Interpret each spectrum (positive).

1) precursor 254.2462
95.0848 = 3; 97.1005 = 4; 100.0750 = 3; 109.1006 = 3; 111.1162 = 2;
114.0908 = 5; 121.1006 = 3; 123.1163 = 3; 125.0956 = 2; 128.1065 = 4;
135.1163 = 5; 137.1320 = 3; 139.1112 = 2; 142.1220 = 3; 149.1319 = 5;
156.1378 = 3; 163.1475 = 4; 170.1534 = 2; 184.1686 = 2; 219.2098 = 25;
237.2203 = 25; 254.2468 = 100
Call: A weak lead: FA 16:1 amide, C16H31NO, [M+H]+. Eluted at 47.7 min.
Peak assignments: 95.0848 C7H11+ (loss of C9H21NO) | 97.1005 C7H13+ (loss of C9H19NO) | 100.0750 C5H10NO+ (loss of C11H22) | 109.1006 C8H13+ (loss of C8H19NO) | 111.1162 C8H15+ (loss of C8H17NO) | 114.0908 C6H12NO+ (loss of C10H20) | 121.1006 C9H13+ (loss of C7H19NO) | 123.1163 C9H15+ (loss of C7H17NO) | 125.0956 C8H13O+ (loss of C8H19N) | 128.1065 C7H14NO+ (loss of C9H18) | 135.1163 C10H15+ (loss of C6H17NO) | 137.1320 C10H17+ (loss of C6H15NO) | 139.1112 C9H15O+ (loss of C7H17N) | 142.1220 C8H16NO+ (loss of C8H16) | 156.1378 C9H18NO+ (loss of C7H14) | 170.1534 C10H20NO+ (loss of C6H12) | 184.1686 C11H22NO+ (loss of C5H10) | 219.2098 C16H27+ (loss of H2O + NH3) | 237.2203 C16H29O+ (loss of NH3) | 254.2468 C16H32NO+ precursor

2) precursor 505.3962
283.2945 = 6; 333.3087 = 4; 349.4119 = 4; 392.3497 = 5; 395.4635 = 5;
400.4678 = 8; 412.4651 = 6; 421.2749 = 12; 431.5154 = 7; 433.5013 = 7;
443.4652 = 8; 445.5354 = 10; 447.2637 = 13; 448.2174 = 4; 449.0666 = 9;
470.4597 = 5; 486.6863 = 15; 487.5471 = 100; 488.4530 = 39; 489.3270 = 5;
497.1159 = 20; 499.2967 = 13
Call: Best ion formula, uncertain: C30H53N2O4+. This scan alone may not settle the call. Eluted at 47.9 min.

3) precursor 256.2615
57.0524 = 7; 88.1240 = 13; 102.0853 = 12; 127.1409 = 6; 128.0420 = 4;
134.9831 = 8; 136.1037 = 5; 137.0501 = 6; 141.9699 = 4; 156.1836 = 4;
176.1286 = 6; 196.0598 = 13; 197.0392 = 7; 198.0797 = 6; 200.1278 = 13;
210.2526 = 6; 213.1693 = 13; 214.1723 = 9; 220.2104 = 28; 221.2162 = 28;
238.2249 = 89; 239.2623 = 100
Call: Best ion formula, uncertain: C16H34NO+. Much of the strong signal is not assigned to this ion. Eluted at 48.5 min.

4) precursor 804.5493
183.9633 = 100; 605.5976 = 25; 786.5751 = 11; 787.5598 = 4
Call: A weak lead: PC 38:7, C46H78NO8P, [M+H]+. This scan alone may not settle the call. Eluted at 48.2 min.
Peak assignments: 183.9633 C2H3NO7P+ | 605.5976 C44H77+ (loss of C2H2NO8P)

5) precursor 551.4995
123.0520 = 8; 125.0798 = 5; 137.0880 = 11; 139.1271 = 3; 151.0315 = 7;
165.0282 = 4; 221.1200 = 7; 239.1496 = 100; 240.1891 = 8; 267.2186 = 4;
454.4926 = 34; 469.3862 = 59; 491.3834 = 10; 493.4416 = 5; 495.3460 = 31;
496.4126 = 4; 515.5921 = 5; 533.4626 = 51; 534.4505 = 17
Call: The ion is C35H67O4+. This scan alone may not settle the call. Eluted at 48.3 min.

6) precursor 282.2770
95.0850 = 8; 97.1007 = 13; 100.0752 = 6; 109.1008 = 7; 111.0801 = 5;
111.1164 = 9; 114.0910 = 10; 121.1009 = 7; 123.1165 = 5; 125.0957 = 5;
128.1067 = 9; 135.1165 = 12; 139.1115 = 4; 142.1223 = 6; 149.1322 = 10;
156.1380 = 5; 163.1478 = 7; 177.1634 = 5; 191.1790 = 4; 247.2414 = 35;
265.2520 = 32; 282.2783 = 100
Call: A weak lead: FA 18:1 amide, C18H35NO, [M+H]+. Eluted at 48.2 min.
Peak assignments: 95.0850 C7H11+ (loss of C11H25NO) | 97.1007 C7H13+ (loss of C11H23NO) | 100.0752 C5H10NO+ (loss of C13H26) | 109.1008 C8H13+ (loss of C10H23NO) | 111.0801 C7H11O+ (loss of C11H25N) | 111.1164 C8H15+ (loss of C10H21NO) | 114.0910 C6H12NO+ (loss of C12H24) | 121.1009 C9H13+ (loss of C9H23NO) | 123.1165 C9H15+ (loss of C9H21NO) | 125.0957 C8H13O+ (loss of C10H23N) | 128.1067 C7H14NO+ (loss of C11H22) | 135.1165 C10H15+ (loss of C8H21NO) | 139.1115 C9H15O+ (loss of C9H21N) | 142.1223 C8H16NO+ (loss of C10H20) | 149.1322 C11H17+ (loss of C7H19NO) | 156.1380 C9H18NO+ (loss of C9H18) | 247.2414 C18H31+ (loss of H2O + NH3) | 265.2520 C18H33O+ (loss of NH3) | 282.2783 C18H36NO+ precursor

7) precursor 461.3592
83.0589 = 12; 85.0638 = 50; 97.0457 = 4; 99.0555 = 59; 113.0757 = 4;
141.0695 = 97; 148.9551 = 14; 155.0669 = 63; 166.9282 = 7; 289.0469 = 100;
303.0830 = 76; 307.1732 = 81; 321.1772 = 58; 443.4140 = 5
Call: The ion is C29H49O4+. This scan alone may not settle the call. Much of the strong signal is not assigned to this ion. Eluted at 48.3 min.

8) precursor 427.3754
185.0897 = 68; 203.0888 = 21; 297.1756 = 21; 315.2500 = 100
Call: The ion is C26H51O4+. This scan alone may not settle the call. Much of the strong signal is not assigned to this ion. Eluted at 47.9 min.

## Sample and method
Species: Homo sapiens
Mass spectrometer: LTQ Orbitrap Velos
Study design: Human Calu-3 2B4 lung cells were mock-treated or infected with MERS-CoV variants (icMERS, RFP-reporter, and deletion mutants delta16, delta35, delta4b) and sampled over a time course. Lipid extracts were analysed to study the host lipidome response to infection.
This injection: material: Calu-3 2B4 cells; method: lipidomics, positive mode; time: 24 hours; treatment: MERS-CoV delta4b mutant infection
Project: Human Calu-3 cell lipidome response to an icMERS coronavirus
